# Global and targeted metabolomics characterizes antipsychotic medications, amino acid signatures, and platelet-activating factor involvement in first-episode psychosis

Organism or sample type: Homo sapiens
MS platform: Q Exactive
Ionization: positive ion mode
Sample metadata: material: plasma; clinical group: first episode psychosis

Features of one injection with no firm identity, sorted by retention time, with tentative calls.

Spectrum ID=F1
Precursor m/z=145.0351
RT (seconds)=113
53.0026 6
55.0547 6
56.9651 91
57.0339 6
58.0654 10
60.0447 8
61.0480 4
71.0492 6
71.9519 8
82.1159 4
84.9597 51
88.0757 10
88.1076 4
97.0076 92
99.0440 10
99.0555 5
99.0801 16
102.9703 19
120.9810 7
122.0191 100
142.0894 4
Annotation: Small ions: 99.0440 C5H7O2+, 71.0492 C4H7O+. Formula: undetermined. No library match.

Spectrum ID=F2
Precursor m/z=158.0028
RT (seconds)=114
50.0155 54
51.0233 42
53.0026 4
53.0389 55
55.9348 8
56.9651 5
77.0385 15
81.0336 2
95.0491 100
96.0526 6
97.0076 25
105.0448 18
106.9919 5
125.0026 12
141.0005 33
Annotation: Formula: undetermined. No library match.

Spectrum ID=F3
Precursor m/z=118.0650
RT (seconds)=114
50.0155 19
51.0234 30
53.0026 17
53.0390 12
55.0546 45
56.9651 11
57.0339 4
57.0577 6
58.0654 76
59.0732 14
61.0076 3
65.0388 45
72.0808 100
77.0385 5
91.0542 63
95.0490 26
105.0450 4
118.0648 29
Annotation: The ion is C8H8N+.

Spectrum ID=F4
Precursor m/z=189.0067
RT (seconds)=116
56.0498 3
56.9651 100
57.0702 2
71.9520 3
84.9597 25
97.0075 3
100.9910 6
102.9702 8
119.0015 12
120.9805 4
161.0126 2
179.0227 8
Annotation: Reads as calcium adduct ion (CaC5H9O5+). (p = 0.65)

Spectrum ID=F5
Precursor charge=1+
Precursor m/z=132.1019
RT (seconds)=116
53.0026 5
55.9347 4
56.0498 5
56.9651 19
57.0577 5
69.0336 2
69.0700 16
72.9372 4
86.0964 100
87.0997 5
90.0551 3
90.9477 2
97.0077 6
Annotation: Tentatively Isoleucine, CCC(C)C(N)C(=O)O or a related isomer (C6H13NO2, [M+H]+). (p = 0.61).
Peak formulas, by exact mass: 86.0964: C5H12N+ (loss of CH2O2) | 69.0700: C5H9+ (loss of CH5NO2) | 56.0498: C3H6N+ (loss of C3H8O2) | 53.0026: C3HO+ (loss of C3H13NO)
Structure candidates for C6H13NO2 [M+H]+, most likely first: Isoleucine, CCC(C)C(N)C(=O)O 0.61 | Leucine, CC(C)CC(N)C(=O)O 0.05 | other 0.34

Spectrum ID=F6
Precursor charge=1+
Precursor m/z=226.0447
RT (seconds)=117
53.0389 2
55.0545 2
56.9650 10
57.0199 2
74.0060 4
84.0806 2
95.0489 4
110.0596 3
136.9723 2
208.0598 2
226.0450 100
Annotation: Formula: undetermined. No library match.

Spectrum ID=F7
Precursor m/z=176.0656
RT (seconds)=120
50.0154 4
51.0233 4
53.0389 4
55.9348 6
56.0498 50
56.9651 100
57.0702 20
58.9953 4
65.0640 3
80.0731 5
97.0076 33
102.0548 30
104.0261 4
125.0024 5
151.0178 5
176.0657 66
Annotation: Small ions: 102.0548 C4H8NO2+. Formula: undetermined. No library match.

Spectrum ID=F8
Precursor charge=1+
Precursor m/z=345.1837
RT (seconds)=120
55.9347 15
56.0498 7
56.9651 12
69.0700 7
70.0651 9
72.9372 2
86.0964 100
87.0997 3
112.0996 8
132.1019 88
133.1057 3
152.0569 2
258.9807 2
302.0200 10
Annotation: Small ions: 132.1019 C6H14NO2+, 86.0964 C5H12N+, 70.0651 C4H8N+, 69.0700 C5H9+, 56.0498 C3H6N+. Possible markers: 86.0964 (leucine or isoleucine immonium). Tentative formulas, best first: C16H29N2O4S+, score 0.48. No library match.
